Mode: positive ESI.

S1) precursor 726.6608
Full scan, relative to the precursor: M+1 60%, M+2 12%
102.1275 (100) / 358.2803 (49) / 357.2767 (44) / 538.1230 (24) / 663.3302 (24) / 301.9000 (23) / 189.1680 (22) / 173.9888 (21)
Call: Ion formula probably C44H88NO6+. A better scan would help confirm this. Retention 758 s. Energy setting: 23.

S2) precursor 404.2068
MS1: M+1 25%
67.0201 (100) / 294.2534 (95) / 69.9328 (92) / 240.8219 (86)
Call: Ion formula probably C22H30NO6+. Some main peaks are unassigned, so the spectrum may be mixed. Retention 757 s. Energy setting: 23.

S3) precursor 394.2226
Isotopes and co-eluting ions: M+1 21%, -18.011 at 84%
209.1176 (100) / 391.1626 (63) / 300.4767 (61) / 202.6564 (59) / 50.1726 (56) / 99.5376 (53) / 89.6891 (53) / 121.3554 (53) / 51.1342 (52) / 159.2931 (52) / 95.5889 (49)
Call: Ion formula probably C21H32NO6+. A better scan would help confirm this. Some main peaks are unassigned, so the spectrum may be mixed. Retention 758 s. Energy setting: 23.

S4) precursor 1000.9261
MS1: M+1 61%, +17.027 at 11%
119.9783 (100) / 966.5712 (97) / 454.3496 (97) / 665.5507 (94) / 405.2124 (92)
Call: Ion formula probably C64H122NO6+. A better scan would help confirm this. Some main peaks are unassigned, so the spectrum may be mixed. Retention 757 s. Energy setting: 23.

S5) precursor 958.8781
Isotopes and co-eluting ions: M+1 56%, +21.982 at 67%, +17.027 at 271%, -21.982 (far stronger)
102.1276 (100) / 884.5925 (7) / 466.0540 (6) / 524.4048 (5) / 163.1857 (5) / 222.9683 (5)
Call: Ion formula probably C61H116NO6+. A better scan would help confirm this. (p = 0.88). Retention 758 s. Energy setting: 23.

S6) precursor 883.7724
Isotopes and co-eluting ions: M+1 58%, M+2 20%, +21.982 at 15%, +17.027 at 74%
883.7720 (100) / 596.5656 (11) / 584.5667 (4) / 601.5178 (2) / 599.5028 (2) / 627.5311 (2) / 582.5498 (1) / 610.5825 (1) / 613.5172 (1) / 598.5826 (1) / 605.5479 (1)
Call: Ion formula probably C55H104NaO6+. Retention 759 s. Energy setting: 23.

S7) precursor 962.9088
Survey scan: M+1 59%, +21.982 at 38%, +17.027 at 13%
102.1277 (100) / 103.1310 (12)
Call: Ion formula probably C61H120NO6+. Likely class: Glycerolipids. A better scan would help confirm this. (p = 0.81). Retention 757 s. Energy setting: 23.

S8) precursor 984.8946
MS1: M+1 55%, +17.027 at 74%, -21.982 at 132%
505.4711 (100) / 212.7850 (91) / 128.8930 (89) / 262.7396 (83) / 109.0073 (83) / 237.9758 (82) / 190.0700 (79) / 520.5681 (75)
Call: Ion formula probably C63H118NO6+. A better scan would help confirm this. Some main peaks are unassigned, so the spectrum may be mixed. Retention 757 s. Energy setting: 23.

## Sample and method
Source: Homo sapiens
Mass spectrometer: Thermo Orbitrap Exploris 240
This injection: material: cultured fibroblast cells; time: 48 hours post infection; treatment: mock infection; strain: HFF-hTERT fibroblasts; infection status: Uninfected
Project: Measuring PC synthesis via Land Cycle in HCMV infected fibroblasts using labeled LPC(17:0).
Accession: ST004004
